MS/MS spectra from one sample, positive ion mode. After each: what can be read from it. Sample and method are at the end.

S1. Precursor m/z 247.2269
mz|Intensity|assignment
107.0704|100|C4H11O3+
89.0598|97|
85.1013|52|C6H13+
71.0856|48|C5H11+
201.1639|45|
145.1013|44|
57.0702|42|C4H9+
159.1169|34|
191.1068|27|
205.1226|17|
219.1744|16|
173.1327|12|
119.0857|12|
187.1484|10|
Assignment: Ion C14H31O3+, likely [M+H]+ of C14H30O3; structure open. Confidence 0.81. It comes off at 1271 s.
Chance of each structure for C14H30O3 [M+H]+: 0.29 2-(2-decoxyethoxy)ethanol, CCCCCCCCCCOCCOCCO; 0.15 2-[2-(8-methylnonoxy)ethoxy]ethanol, CC(C)CCCCCCCOCCOCCO; 0.13 2-[2-(7-methylnonoxy)ethoxy]ethanol, CCC(C)CCCCCCOCCOCCO; 0.43 none of these

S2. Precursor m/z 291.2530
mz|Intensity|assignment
89.0598|100|
151.0966|48|C6H15O4+
85.1013|24|C6H13+
133.0860|22|
57.0702|19|C4H9+
71.0856|18|C5H11+
107.0702|13|C4H11O3+
273.1859|11|
259.1693|9|
121.1012|9|C9H13+
93.0700|7|C7H9+
107.0857|7|C8H11+
133.1015|7|C10H13+
81.0700|7|C6H9+
Assignment: [M+H]+ of C16H34O4; a weak lead is 2-[2-(2-decoxyethoxy)ethoxy]ethanol, CCCCCCCCCCOCCOCCOCCO or something close to it. This scan alone may not settle the call. Confidence 0.63. It comes off at 1272 s.
Chance of each structure for C16H34O4 [M+H]+: 0.63 2-[2-(2-decoxyethoxy)ethoxy]ethanol, CCCCCCCCCCOCCOCCOCCO; 0.06 2-[2-(2-decan-2-yloxyethoxy)ethoxy]ethanol, CCCCCCCCC(C)OCCOCCOCCO; 0.31 none of these

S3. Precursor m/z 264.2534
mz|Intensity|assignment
107.0704|100|C4H11O3+
89.0598|51|
247.2270|50|C14H31O3+ loss of NH3
71.0856|21|C5H11+
85.1014|18|C6H13+
57.0701|16|C4H9+
222.1849|9|
150.1358|8|
204.1467|7|
250.1290|7|
232.1424|6|
186.1364|5|
150.8294|4|
224.9510|4|
Assignment: Ion C14H34NO3+, likely [M+NH4]+ of C14H30O3; structure open. Confidence 0.89. It comes off at 1272 s.
Chance of each structure for C14H30O3 [M+NH4]+: 0.42 2-(2-decoxyethoxy)ethanol, CCCCCCCCCCOCCOCCO; 0.05 2-[2-(8-methylnonoxy)ethoxy]ethanol, CC(C)CCCCCCCOCCOCCO; 0.04 2-[2-(3-methylnonoxy)ethoxy]ethanol, CCCCCCC(C)CCOCCOCCO; 0.03 2-[2-(7-methylnonoxy)ethoxy]ethanol, CCC(C)CCCCCCOCCOCCO; 0.46 none of these

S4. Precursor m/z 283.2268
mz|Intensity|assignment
269.1750|100|
251.1644|70|
195.1744|69|C13H23O+ loss of C4H8O2
223.1694|55|C14H23O2+ loss of C3H8O
95.0856|50|C7H11+
121.1014|47|C9H13+
251.2011|47|C16H27O2+ loss of CH4O
109.1013|42|C8H13+
135.1169|38|C10H15+
163.1484|34|C12H19+
111.0442|33|C6H7O2+
205.1953|31|C15H25+ loss of C2H6O3
149.1327|31|C11H17+
233.1910|30|C16H25O+ loss of CH6O2
Assignment: Composition C17H31O3+; not identified further. Confidence 0.99. It comes off at 1272 s.

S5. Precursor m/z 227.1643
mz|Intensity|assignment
195.1382|100|C12H19O2+ loss of CH4O
149.1328|54|C11H17+ loss of C2H6O3
181.1782|38|
167.1432|31|C11H19O+ loss of C2H4O2
109.1014|31|C8H13+
95.0857|29|C7H11+
135.1171|27|C10H15+ loss of C3H8O3
107.0856|23|C8H11+
139.0756|22|C8H11O2+ loss of C5H12O
93.0699|22|C7H9+
121.1013|20|C9H13+
69.0701|17|C5H9+
57.0702|16|C4H9+
97.1013|16|C7H13+
Assignment: Ion C13H23O3+, likely [M+H]+ of C13H22O3; structure open. Confidence 0.77. It comes off at 1275 s.

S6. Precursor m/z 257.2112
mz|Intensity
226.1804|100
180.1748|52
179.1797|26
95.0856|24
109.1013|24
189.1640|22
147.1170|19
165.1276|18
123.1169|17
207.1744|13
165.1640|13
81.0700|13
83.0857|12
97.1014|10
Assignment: Ion C15H29O3+, likely [M+H]+ of C15H28O3; structure open. It comes off at 1276 s.

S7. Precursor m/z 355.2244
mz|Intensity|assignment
199.0732|100|C6H16O5P+
255.1363|32|C10H24O5P+
305.2112|27|
57.0702|25|C4H9+
101.0961|25|C6H13O+
83.0856|20|C6H11+
285.0100|19|
355.2253|19|precursor
299.1615|17|C12H28O6P+ loss of C4H8
291.1953|15|
91.0574|14|
323.2220|13|
277.2160|13|
287.1643|12|
Assignment: Ion C16H36O6P+, likely [M+H]+ of C16H35O6P; structure open. Confidence 0.83. It comes off at 1276 s.
Chance of each structure for C16H35O6P [M+H]+: 0.17 CCCCOCCOP(=O)(OCCCC)OCCOCCCC (in silico); 0.83 none of these

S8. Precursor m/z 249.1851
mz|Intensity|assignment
249.1852|100|precursor
217.1225|38|
179.1067|23|C11H15O2+ loss of C5H10
121.1013|18|C9H13+
231.1748|16|C16H23O+ loss of H2O
203.1799|16|C15H23+ loss of CH2O2
221.1905|14|C15H25O+ loss of CO
149.1327|13|C11H17+
107.0857|12|C8H11+
147.1170|12|C11H15+
133.1011|12|C10H13+
93.0699|11|C7H9+
213.1638|10|C16H21+ loss of 2 H2O
175.1481|9|C13H19+ loss of C3H6O2
Assignment: Composition C16H25O2+; not identified further. Confidence 1.00. It comes off at 1277 s.

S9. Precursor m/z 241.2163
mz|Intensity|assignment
209.1540|100|
191.1797|71|C14H23+ loss of CH6O2
209.1904|66|C14H25O+ loss of CH4O
135.1169|54|
95.0856|52|C7H11+
69.0700|51|C5H9+
149.1325|48|
227.1839|47|
121.1011|46|C9H13+
97.1012|45|C7H13+
181.1590|44|C12H21O+ loss of C3H8O
163.1483|44|C12H19+ loss of C3H10O2
109.1014|41|C8H13+
241.2157|40|precursor
Assignment: Ion C15H29O2+, likely [M+H]+ of C15H28O2; structure open. Confidence 0.86. It comes off at 1278 s.

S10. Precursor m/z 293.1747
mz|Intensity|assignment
149.0236|100|C8H5O3+
293.1733|50|precursor
275.2011|20|
95.0858|19|C7H11+
149.0968|18|C10H13O+
109.1014|14|C8H13+
107.0857|14|C8H11+
71.0856|14|C5H11+
173.1326|13|C13H17+
121.1013|13|C9H13+
131.0858|13|C10H11+
149.1327|12|C11H17+
81.0700|11|C6H9+
159.1169|11|C12H15+
Assignment: Ion C17H25O4+, likely [M+H]+ of C17H24O4; structure open. Confidence 0.83. It comes off at 1278 s.

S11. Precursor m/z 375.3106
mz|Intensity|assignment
265.2529|100|C18H33O+
339.2896|92|C21H39O3+ loss of 2 H2O
247.2424|47|C18H31+
121.1014|35|C9H13+
95.0856|30|C7H11+
135.1169|28|C10H15+
83.0856|23|C6H11+
81.0700|20|C6H9+
97.1014|18|C7H13+
109.1013|17|C8H13+
357.3004|15|C21H41O4+ loss of H2O
69.0700|15|C5H9+
149.1329|15|C11H17+
111.1168|13|C8H15+
Assignment: Probably MG 18:0;O, C21H42O5, as [M+H]+. Confidence 0.86. It comes off at 1279 s.

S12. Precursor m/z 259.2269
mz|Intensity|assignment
149.1327|100|
245.1750|76|
167.1432|72|
191.1796|62|C14H23+ loss of CH8O3
135.1170|52|C10H15+
209.1902|49|C14H25O+ loss of CH6O2
177.1276|43|
199.1695|26|C12H23O2+ loss of C3H8O
209.1539|26|
95.0856|26|C7H11+
121.1013|24|C9H13+
69.0700|23|C5H9+
83.0856|23|C6H11+
195.1381|22|
Assignment: Ion C15H31O3+, likely [M+H]+ of C15H30O3; structure open. Confidence 0.91. It comes off at 1281 s.

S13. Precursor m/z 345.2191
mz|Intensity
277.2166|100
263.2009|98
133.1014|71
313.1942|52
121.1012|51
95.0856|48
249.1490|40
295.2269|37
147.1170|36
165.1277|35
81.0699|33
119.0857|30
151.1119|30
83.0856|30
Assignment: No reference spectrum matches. Ranked ion formulas (unconfirmed): C18H34O4P+ (score 0.25, explains 94%); C20H34KO2+ (score 0.11, explains 81%). Neutral losses: CH4O to 313.1942. Low-mass fragments fit 165.1277 C11H17O+, 151.1119 C10H15O+, 147.1170 C11H15+, 133.1014 C10H13+, 121.1012 C9H13+, 119.0857 C9H11+, 95.0856 C7H11+, 83.0856 C6H11+, 81.0699 C6H9+. It comes off at 1282 s.

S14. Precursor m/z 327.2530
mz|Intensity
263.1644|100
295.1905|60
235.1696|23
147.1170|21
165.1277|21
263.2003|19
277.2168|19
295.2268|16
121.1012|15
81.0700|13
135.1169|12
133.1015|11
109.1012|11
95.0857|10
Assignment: Ion C19H35O4+, likely [M+H]+ of C19H34O4; structure open. It comes off at 1283 s.

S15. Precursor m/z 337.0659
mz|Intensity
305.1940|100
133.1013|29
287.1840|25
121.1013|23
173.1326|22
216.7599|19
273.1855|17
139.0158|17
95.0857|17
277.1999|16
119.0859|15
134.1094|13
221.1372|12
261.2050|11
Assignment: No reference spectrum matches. No confident formula. Low-mass fragments fit 133.1013 C10H13+, 121.1013 C9H13+, 119.0859 C9H11+, 95.0857 C7H11+. It comes off at 1283 s.

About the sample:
Source given for the study: environmental samples
Study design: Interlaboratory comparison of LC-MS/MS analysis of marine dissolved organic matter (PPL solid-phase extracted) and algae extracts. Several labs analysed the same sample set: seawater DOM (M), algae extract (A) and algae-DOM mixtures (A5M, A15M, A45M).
Extract: PPL solid-phase extraction
Method: laboratory 24
Material: algae extract 45% in marine DOM
Dataset: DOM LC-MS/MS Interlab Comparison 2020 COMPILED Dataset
